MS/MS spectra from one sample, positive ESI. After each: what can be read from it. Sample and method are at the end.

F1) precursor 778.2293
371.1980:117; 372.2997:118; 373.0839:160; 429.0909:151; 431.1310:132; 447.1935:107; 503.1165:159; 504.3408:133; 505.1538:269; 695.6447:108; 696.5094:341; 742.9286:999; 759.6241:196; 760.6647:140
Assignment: Reads as siloxane background ion. A better scan would help confirm this. Confidence 0.93. Eluted at 13.9 min.

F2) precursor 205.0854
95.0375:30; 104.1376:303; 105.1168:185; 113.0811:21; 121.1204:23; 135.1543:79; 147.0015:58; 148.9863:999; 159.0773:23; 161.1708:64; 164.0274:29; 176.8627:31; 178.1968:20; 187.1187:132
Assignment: Ion formula probably C12H13O3+. A better scan would help confirm this. Much of the strong signal is not assigned to this ion. Eluted at 14.0 min.

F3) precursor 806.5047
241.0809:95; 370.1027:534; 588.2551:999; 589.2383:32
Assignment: Ion formula probably C48H69N3NaO6+. A better scan would help confirm this. Eluted at 14.1 min.

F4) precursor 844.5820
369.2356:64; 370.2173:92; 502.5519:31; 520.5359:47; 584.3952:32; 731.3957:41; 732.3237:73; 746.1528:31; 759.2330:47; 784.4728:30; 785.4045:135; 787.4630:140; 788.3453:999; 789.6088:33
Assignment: Ion formula probably C49H83NO8P+. A better scan would help confirm this. Much of the strong signal is not assigned to this ion. Eluted at 14.1 min.

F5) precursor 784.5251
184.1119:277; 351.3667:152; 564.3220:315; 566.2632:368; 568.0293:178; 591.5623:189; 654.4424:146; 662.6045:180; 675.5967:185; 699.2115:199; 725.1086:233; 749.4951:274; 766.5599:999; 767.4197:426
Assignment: Ion formula probably C48H70N3O6+. Another ion of the same compound would help confirm this. Much of the strong signal is not assigned to this ion. Eluted at 14.1 min.

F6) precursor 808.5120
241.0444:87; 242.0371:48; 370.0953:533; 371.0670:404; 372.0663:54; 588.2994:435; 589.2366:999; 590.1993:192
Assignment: Ion formula probably C48H69N3NaO6+. The selected precursor is its M+2 isotope peak. Eluted at 14.1 min.

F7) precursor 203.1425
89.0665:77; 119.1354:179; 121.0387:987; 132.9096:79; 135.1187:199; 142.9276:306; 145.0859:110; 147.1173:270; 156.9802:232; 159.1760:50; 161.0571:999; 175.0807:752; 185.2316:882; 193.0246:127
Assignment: Ion formula probably C14H19O+. May be an in-source fragment. Much of the strong signal is not assigned to this ion. Eluted at 14.1 min.

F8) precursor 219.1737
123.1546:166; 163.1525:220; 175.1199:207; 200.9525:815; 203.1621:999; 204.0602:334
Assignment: Composition C15H23O+; not identified further. A better scan would help confirm this. Much of the strong signal is not assigned to this ion. Eluted at 14.2 min.

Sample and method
Organism: Homo sapiens
Acquired on: LTQ Velos ETD
Clinical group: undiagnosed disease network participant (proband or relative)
Method: LC-MS/MS lipidomics positive mode
Material: blood plasma
Dataset: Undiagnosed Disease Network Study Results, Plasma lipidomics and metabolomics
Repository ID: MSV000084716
